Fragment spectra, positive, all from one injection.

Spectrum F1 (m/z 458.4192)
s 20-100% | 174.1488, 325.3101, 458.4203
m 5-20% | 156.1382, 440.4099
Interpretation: Tentative composition C27H56NO4+. A better scan would help confirm this. Elutes at 14.6 min.
Assigned peaks: 156.1382 C9H18NO+; 174.1488 C9H20NO2+; 325.3101 C21H41O2+; 440.4099 C27H54NO3+ (loss of H2O); 458.4203 C27H56NO4+ (precursor)

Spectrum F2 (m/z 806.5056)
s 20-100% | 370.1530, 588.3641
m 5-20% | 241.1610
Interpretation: Likely formula C48H69N3O6 ([M+Na]+, ion C48H69N3NaO6+). A better scan would help confirm this. Elutes at 14.6 min.
Assigned peaks: 241.1610 C17H21O+
Candidates for C48H69N3O6 [M+Na]+, with the chance of each: Irganox 3114, CC(C)(C)c1cc(Cn2c(=O)n(Cc3cc(C(C)(C)C)c(O)c(C(C)(C)C)c3)c(=O)n(Cc3cc(C(C)(C)C)c(O)c(C(C)(C)C)c3)c2=O)cc(C(C)(C)C)c1O 0.30; not listed 0.70

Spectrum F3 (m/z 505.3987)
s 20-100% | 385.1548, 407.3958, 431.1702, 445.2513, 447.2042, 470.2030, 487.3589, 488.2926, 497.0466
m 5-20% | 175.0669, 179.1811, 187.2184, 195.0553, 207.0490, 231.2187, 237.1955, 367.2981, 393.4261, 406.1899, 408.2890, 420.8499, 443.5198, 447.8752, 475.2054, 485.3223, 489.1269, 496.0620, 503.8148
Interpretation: Tentative composition C30H53N2O4+. A better scan would help confirm this. Much of the strong signal is not assigned to this ion. Elutes at 15.1 min.

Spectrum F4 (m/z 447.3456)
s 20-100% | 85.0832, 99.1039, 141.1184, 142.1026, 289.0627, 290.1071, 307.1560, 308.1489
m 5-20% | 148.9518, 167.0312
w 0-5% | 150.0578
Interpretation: The ion is C28H47O4+. A better scan would help confirm this. Much of the strong signal is not assigned to this ion. Elutes at 15.0 min.

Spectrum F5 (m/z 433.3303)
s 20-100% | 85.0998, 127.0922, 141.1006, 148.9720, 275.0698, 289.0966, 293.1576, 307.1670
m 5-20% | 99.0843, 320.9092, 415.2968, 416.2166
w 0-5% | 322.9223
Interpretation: Tentative composition C27H45O4+. A better scan would help confirm this. Much of the strong signal is not assigned to this ion. Elutes at 15.4 min.

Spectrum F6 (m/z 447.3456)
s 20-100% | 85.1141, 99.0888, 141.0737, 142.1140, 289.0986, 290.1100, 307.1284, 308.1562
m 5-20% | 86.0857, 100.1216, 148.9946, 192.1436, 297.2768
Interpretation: The ion is C28H47O4+. A better scan would help confirm this. Much of the strong signal is not assigned to this ion. Elutes at 15.1 min.

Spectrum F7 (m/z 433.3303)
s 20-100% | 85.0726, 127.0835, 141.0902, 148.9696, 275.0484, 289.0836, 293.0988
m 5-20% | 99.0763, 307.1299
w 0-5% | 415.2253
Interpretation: Tentative composition C27H45O4+. A better scan would help confirm this. Much of the strong signal is not assigned to this ion. Elutes at 15.0 min.

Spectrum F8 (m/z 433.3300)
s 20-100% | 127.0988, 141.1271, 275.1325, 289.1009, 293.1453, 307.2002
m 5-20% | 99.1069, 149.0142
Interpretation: Tentative composition C27H45O4+. A better scan would help confirm this. Much of the strong signal is not assigned to this ion. Elutes at 14.7 min.

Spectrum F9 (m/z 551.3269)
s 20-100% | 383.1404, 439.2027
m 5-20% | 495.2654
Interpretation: Tentatively bis(2,4-ditert-butylphenyl) phenyl phosphate, CC(C)(C)c1ccc(OP(=O)(Oc2ccccc2)Oc2ccc(C(C)(C)C)cc2C(C)(C)C)c(C(C)(C)C)c1 (C34H47O4P, [M+H]+). Elutes at 15.2 min.
Assigned peaks: 383.1404 C22H24O4P+; 439.2027 C26H32O4P+; 495.2654 C30H40O4P+ (loss of C4H8)
Candidates for C34H47O4P [M+H]+, with the chance of each: bis(2,4-ditert-butylphenyl) phenyl phosphate, CC(C)(C)c1ccc(OP(=O)(Oc2ccccc2)Oc2ccc(C(C)(C)C)cc2C(C)(C)C)c(C(C)(C)C)c1 0.55; not listed 0.45

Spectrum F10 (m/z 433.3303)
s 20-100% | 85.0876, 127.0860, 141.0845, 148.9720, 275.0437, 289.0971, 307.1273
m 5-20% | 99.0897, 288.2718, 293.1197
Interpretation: Tentative composition C27H45O4+. A better scan would help confirm this. Much of the strong signal is not assigned to this ion. Elutes at 14.9 min.

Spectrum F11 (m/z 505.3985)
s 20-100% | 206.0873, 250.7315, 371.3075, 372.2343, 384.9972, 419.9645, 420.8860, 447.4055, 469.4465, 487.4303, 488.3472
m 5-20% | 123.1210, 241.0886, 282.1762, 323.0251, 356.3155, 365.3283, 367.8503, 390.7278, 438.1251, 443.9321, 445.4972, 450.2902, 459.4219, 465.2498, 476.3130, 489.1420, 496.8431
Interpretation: Tentative composition C30H53N2O4+. A better scan would help confirm this. Much of the strong signal is not assigned to this ion. Elutes at 15.5 min.

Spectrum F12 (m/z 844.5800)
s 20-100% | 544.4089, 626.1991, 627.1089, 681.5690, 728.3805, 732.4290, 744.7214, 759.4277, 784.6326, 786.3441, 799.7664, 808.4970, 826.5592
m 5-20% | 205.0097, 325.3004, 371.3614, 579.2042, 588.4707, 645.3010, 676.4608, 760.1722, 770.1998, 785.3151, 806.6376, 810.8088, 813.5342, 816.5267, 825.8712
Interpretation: Tentative composition C49H83NO8P+. A better scan would help confirm this. Much of the strong signal is not assigned to this ion. Elutes at 14.6 min.

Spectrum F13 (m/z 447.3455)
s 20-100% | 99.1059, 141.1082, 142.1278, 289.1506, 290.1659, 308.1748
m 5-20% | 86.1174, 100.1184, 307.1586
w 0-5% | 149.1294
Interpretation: Tentative composition C28H47O4+. A better scan would help confirm this. Much of the strong signal is not assigned to this ion. Elutes at 15.5 min.

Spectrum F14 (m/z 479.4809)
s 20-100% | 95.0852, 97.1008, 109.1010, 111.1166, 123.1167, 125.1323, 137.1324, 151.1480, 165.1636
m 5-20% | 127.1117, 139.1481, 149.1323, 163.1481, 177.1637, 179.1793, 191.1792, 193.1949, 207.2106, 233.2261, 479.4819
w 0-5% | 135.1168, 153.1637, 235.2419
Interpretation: Ranked ion formulas (unconfirmed): C32H63O2+ (100% of fragment height). Assuming C32H63O2+: peaks explained: 235.2419 C17H31+, 233.2261 C17H29+, 207.2106 C15H27+, 193.1949 C14H25+, 191.1792 C14H23+, 179.1793 C13H23+, 177.1637 C13H21+, 165.1636 C12H21+, 163.1481 C12H19+, 153.1637 C11H21+, 151.1480 C11H19+, 149.1323 C11H17+, 139.1481 C10H19+, 137.1324 C10H17+, 135.1168 C10H15+, 127.1117 C8H15O+, 125.1323 C9H17+, 123.1167 C9H15+, 111.1166 C8H15+, 109.1010 C8H13+, 97.1008 C7H13+, 95.0852 C7H11+. Elutes at 15.4 min.

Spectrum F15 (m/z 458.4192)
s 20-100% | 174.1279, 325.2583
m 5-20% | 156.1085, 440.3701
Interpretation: Tentative composition C27H56NO4+. A better scan would help confirm this. Elutes at 14.6 min.

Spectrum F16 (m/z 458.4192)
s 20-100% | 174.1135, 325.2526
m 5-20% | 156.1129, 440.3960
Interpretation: Tentative composition C27H56NO4+. A better scan would help confirm this. Elutes at 15.2 min.

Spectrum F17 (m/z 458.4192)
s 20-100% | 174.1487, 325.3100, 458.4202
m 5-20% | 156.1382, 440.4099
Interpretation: Tentative composition C27H56NO4+. A better scan would help confirm this. Elutes at 14.9 min.
Assigned peaks: 156.1382 C9H18NO+; 174.1487 C9H20NO2+; 325.3100 C21H41O2+; 440.4099 C27H54NO3+ (loss of H2O); 458.4202 C27H56NO4+ (precursor)

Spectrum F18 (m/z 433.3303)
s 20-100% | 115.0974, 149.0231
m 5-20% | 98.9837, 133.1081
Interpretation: Tentative composition C27H45O4+. Elutes at 15.4 min.
Assigned peaks: 149.0231 C8H5O3+
Candidates for C27H44O4 [M+H]+, with the chance of each: 2-O-decyl 1-O-nonyl benzene-1,2-dicarboxylate, CCCCCCCCCCOC(=O)c1ccccc1C(=O)OCCCCCCCCC 0.10; not listed 0.90

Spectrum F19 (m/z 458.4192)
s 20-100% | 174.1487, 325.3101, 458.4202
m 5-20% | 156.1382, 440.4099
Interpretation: Tentative composition C27H56NO4+. A better scan would help confirm this. Elutes at 15.2 min.
Assigned peaks: 156.1382 C9H18NO+; 174.1487 C9H20NO2+; 325.3101 C21H41O2+; 440.4099 C27H54NO3+ (loss of H2O); 458.4202 C27H56NO4+ (precursor)

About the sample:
Organism: Homo sapiens
MS platform: LTQ Velos ETD
Preparation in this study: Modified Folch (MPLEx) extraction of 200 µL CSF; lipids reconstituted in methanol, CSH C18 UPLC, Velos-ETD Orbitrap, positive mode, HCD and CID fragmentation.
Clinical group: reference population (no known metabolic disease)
Material: cerebrospinal fluid
Method: lipidomics LC-MS/MS positive mode
Study: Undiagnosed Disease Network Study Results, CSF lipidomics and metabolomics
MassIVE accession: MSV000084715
